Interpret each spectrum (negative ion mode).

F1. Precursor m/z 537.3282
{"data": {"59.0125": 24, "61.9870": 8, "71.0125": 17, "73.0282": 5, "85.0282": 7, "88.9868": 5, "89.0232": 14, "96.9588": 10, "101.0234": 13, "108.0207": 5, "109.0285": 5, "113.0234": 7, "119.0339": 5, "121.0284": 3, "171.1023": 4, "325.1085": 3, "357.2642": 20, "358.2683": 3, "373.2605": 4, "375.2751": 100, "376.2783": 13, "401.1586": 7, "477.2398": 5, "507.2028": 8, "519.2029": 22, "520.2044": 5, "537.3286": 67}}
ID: Ion formula probably C26H49O11-. (p = 0.51). Collision energy 27.5.
Annotated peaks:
- m/z 537.3286 C26H49O11- (precursor)
- m/z 375.2751 C20H39O6-
- m/z 357.2642 C20H37O5-
- m/z 109.0285 C6H5O2-

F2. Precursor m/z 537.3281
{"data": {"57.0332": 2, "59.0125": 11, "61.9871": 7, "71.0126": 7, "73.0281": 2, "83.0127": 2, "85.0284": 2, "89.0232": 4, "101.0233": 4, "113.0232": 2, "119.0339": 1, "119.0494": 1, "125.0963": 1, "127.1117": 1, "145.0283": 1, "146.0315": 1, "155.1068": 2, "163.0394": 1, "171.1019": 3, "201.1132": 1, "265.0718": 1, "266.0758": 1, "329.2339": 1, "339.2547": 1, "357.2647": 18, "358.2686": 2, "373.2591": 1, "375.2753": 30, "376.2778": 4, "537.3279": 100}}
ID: Neutral losses: C6H10O5 to 375.2753, C6H12O6 to 357.2647. Formula: undetermined. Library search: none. Collision energy 27.5.

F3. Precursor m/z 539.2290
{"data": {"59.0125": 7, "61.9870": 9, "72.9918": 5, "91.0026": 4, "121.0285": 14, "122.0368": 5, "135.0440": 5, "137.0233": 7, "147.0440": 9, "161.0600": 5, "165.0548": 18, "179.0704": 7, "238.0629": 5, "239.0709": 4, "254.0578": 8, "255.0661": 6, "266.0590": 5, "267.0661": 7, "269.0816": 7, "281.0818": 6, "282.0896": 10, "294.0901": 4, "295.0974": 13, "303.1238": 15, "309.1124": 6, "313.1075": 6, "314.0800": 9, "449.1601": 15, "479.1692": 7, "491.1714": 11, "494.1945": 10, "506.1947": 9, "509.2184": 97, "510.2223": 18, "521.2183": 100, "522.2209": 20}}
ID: [M-H]- of C30H36O9; a weak lead is COc1cc(CC(CO)C(CO)Cc2cc(OC)c3c(c2)C(CO)C(c2ccc(O)c(OC)c2)O3)ccc1O or something close to it. (p = 0.51). Collision energy 27.5.
Annotated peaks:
- m/z 521.2183 C30H33O8- (H2O lost)
- m/z 509.2184 C29H33O8- (CH2O lost)
- m/z 494.1945 C28H30O8-•
- m/z 491.1714 C28H27O8- (C2H8O lost)
- m/z 449.1601 C26H25O7- (C4H10O2 lost)
- m/z 313.1075 C18H17O5-
- m/z 309.1124 C19H17O4-
- m/z 303.1238 C17H19O5-
- m/z 295.0974 C18H15O4-
- m/z 282.0896 C17H14O4-•
- m/z 281.0818 C17H13O4-
- m/z 269.0816 C16H13O4-
- m/z 267.0661 C16H11O4-
- m/z 255.0661 C15H11O4-
- m/z 239.0709 C15H11O3-
- m/z 179.0704 C10H11O3-
- m/z 165.0548 C9H9O3-
- m/z 161.0600 C10H9O2-
Chance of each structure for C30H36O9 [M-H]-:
- COc1cc(CC(CO)C(CO)Cc2cc(OC)c3c(c2)C(CO)C(c2ccc(O)c(OC)c2)O3)ccc1O, p=0.35
- something else, p=0.65

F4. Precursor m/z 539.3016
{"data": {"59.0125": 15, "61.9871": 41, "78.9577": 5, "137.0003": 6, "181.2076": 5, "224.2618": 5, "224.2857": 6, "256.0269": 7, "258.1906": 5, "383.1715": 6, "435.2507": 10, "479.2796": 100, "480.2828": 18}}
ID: Ion formula probably C32H43O7-. (p = 0.75). Collision energy 27.5.
Annotated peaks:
- m/z 479.2796 C30H39O5- (C2H4O2 lost)

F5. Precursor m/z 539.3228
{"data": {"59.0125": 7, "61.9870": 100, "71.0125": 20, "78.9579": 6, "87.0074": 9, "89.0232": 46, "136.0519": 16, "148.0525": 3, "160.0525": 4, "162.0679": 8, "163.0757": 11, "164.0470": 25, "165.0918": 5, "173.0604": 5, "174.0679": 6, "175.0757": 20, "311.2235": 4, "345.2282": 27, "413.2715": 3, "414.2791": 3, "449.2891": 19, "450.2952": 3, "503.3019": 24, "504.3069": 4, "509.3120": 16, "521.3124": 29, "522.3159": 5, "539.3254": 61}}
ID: The ion is C29H47O9-. Collision energy 27.5.

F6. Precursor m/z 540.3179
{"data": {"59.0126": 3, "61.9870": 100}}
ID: Ion formula probably C28H46NO9-. Collision energy 27.5.

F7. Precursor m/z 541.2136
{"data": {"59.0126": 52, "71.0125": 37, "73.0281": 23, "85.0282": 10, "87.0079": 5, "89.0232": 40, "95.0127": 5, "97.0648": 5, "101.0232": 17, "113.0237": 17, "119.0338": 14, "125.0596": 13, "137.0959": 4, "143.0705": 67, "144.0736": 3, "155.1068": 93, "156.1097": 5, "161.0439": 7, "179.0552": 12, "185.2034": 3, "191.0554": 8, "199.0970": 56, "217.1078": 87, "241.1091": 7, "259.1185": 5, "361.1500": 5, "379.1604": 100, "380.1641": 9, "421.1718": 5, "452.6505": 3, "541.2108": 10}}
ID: Neutral losses: C6H10O5 to 379.1604, C12H20O10 to 217.1078. Formula: undetermined. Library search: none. Collision energy 27.5.

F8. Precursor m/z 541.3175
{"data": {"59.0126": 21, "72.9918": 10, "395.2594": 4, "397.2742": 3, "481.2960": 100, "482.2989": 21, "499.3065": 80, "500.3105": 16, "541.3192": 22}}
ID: Ion formula probably C32H45O7-. (p = 0.83). Collision energy 27.5.
Annotated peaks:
- m/z 541.3192 C32H45O7- (precursor)
- m/z 499.3065 C30H43O6- (C2H2O lost)
- m/z 481.2960 C30H41O5- (C2H4O2 lost)

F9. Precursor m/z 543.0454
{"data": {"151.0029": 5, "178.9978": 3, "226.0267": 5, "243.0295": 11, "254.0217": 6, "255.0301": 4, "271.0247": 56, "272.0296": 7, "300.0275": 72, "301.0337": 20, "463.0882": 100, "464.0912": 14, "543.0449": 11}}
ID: Ion formula probably C21H19O15S-. (p = 0.51). Collision energy 27.5.
Annotated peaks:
- m/z 543.0449 C21H19O15S- (precursor)
- m/z 463.0882 C21H19O12- (SO3 lost)
- m/z 300.0275 C15H8O7-•
- m/z 243.0295 C13H7O5-

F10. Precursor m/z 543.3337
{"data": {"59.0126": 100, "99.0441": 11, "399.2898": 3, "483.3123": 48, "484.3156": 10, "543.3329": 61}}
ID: Neutral losses: C2H4O2 to 483.3123. Candidate ion formulas, none certain: C33H43N4O3- (score 0.13, explains 67%). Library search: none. Collision energy 27.5.

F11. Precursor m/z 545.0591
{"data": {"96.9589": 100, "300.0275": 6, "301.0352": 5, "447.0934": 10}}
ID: Reads as inorganic or metal-containing ion. (p = 0.80). Collision energy 27.5.

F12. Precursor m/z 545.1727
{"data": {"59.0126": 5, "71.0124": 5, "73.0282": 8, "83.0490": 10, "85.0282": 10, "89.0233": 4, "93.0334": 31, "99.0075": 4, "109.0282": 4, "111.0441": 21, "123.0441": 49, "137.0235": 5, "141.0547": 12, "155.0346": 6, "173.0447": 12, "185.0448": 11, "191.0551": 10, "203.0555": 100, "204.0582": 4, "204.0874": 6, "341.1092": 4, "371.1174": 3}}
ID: Candidate ion formulas, none certain: C21H29N4O13- (score 0.23, explains 100%). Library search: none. Collision energy 27.5.

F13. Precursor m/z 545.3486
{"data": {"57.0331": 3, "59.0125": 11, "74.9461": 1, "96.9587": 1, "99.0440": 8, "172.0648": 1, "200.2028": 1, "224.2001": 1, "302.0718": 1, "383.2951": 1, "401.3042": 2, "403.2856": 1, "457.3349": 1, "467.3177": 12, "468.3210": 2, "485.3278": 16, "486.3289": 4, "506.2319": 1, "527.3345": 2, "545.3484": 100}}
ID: The ion is C32H49O7-. Collision energy 27.5.

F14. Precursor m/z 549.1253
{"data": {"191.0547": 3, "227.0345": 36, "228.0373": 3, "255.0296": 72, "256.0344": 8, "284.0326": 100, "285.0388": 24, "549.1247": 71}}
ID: [M-H]- of C25H26O14; a weak lead is O=c1c(OC2OC(CO)C(O)C2OC2OCC(O)C(O)C2O)c(-c2ccc(O)cc2)oc2cc(O)cc(O)c12 or something close to it. Likely class: Flavonoids. (p = 0.53). Collision energy 27.5.
Annotated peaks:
- m/z 549.1247 C25H25O14- (precursor)
- m/z 284.0326 C15H8O6-•
- m/z 227.0345 C13H7O4-
Chance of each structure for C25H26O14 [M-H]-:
- O=c1c(OC2OC(CO)C(O)C2OC2OCC(O)C(O)C2O)c(-c2ccc(O)cc2)oc2cc(O)cc(O)c12, p=0.35
- something else, p=0.65

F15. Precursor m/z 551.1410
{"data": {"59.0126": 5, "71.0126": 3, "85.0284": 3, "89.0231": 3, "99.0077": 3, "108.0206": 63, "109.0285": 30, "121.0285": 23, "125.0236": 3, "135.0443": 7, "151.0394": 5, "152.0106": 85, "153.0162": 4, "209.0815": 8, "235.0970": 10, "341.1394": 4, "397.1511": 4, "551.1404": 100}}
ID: Low-mass fragments fit 108.0206 C4H2N3O-. Candidate ion formulas, none certain: C26H23N4O10- (score 0.11, explains 93%). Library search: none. Collision energy 27.5.

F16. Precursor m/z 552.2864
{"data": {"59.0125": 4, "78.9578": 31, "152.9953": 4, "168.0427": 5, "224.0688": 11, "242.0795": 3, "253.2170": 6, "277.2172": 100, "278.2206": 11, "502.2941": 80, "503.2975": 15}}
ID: Tentatively the lipid LPC 18:3 (C26H48NO7P, [M+Cl]-). Collision energy 27.5.

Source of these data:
Species named by the depositors: Kadsura longipedunculata
Acquired on: Q Exactive
Project: Reference metabolome of Kadsura longipedunculata, several tissues, redundant spectra removed
